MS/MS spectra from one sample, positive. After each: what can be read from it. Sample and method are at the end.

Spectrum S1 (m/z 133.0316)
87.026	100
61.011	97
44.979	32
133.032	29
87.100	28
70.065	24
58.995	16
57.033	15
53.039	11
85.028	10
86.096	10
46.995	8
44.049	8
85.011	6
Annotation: Neutral losses: CH2O2 to 87.026. Small ions: 85.028 C4H5O2+, 57.033 C3H5O+, 53.039 C4H5+. No confident formula. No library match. The spectrum may be mixed. RT = 846 s Energy setting: 50.

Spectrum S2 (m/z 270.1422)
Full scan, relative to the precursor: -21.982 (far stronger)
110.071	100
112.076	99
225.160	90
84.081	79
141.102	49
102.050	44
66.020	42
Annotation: Ion formula probably C10H21N3NaO4+. RT = 846 s Energy setting: 50.
Ranked candidates for C10H21N3O4 [M+Na]+: Lysyl threonine, CC(O)C(NC(=O)C(N)CCCCN)C(=O)O (13%); none of these (87%)

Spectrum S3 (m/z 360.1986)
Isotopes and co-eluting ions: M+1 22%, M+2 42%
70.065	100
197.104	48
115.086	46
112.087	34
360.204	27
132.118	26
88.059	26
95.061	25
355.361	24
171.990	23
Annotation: Ion C13H26N7O5+, likely [M+H]+ of C13H25N7O5; structure open. This scan alone may not settle the call. RT = 846 s Energy setting: 50.
Ranked candidates for C13H25N7O5 [M+H]+: Gly-Gln-Arg, NCC(=O)NC(CCC(N)=O)C(=O)NC(CCCN=C(N)N)C(=O)O (41%); none of these (59%)

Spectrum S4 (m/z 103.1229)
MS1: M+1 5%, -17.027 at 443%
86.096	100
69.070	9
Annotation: Neutral losses: NH3 to 86.096. Likely Cadaverine, NCCCCCN (C5H14N2, [M+H]+). Likely class: Organonitrogen compounds. RT = 847 s Energy setting: 50.
Ranked candidates for C5H14N2 [M+H]+: Cadaverine, NCCCCCN (75%); none of these (25%)

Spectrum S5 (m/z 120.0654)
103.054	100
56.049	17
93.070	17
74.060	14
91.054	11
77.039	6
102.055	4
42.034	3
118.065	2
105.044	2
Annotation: Composition C4H10NO3+; not identified further. The spectrum may be mixed. RT = 847 s Energy setting: 50.

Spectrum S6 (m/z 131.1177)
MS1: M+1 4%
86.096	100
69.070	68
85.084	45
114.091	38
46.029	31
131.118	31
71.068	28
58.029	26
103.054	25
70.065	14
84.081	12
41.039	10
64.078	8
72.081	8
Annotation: Neutral losses: NH3 to 114.091, CH3NO to 86.096. Tentatively N-(5-aminopentyl)formamide, NCCCCCNC=O (C6H14N2O, [M+H]+). RT = 847 s Energy setting: 50.
Ranked candidates for C6H14N2O [M+H]+: N-(5-aminopentyl)formamide, NCCCCCNC=O (66%); none of these (34%)

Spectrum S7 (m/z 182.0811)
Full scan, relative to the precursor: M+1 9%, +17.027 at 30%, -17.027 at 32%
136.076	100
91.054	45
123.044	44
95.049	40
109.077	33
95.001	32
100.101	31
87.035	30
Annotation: Neutral losses: CH2O2 to 136.076. Likely Tyrosine, NC(Cc1ccc(O)cc1)C(=O)O (C9H11NO3, [M+H]+). RT = 847 s Energy setting: 50.
Ranked candidates for C9H11NO3 [M+H]+: Tyrosine, NC(Cc1ccc(O)cc1)C(=O)O (88%); none of these (12%)

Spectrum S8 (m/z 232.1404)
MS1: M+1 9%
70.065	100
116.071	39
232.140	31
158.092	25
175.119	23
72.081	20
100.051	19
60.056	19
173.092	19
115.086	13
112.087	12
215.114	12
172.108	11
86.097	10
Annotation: Neutral losses: NH3 to 215.114. [M+H]+ of C8H17N5O3; a weak lead is Gly-Arg, N=C(N)NCCCC(NC(=O)CN)C(=O)O or something close to it. Likely class: Carboxylic acids and derivatives. RT = 848 s Energy setting: 50.
Ranked candidates for C8H17N5O3 [M+H]+: Gly-Arg, N=C(N)NCCCC(NC(=O)CN)C(=O)O (65%); Arginylglycine, N=C(N)NCCCC(N)C(=O)NCC(=O)O (3%); none of these (32%)

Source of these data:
Species: Escherichia coli
Instrument: Thermo Orbitrap Exploris 240
Run details: dose: 4x MIC; time: 4 h; material: culture supernatant; strain: clinical isolate
Project: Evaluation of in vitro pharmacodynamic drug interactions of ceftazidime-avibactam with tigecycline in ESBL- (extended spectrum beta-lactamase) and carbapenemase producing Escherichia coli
